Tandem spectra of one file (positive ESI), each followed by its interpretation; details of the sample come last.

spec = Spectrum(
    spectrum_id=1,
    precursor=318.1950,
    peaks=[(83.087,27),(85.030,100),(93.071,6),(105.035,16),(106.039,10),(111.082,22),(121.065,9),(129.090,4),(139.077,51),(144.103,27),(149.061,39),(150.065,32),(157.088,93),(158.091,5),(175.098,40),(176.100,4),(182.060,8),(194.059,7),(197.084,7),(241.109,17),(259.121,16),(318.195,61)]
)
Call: Losses from the precursor: C3H9N to 259.121. Small ions: 85.030 C4H5O2+. Formula: undetermined. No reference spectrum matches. Retention time: 2.6 min.

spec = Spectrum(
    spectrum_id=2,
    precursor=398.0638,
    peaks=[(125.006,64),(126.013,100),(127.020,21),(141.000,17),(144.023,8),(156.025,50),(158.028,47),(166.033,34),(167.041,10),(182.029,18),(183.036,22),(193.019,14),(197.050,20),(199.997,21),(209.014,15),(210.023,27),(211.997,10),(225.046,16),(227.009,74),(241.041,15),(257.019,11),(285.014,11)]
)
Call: Candidate ion formulas, none certain: C15H16N3O8S+ (score 0.15, explains 100%). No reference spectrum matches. Retention time: 2.7 min.

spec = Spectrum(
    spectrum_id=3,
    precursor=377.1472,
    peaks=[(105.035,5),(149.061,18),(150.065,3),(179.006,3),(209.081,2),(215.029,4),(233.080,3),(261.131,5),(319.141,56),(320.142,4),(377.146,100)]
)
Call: Best ion formula, uncertain: C17H21N4O6+. A better scan would help confirm this. Retention time: 2.7 min.

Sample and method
Species: Homo sapiens
Instrument: maXis
Preparation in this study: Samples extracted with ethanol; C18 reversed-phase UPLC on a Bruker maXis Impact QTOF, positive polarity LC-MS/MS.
Clinical group: healthy late preterm infant
Method: C18 RP-UPLC maXis Impact positive mode
Material: feces
Keywords: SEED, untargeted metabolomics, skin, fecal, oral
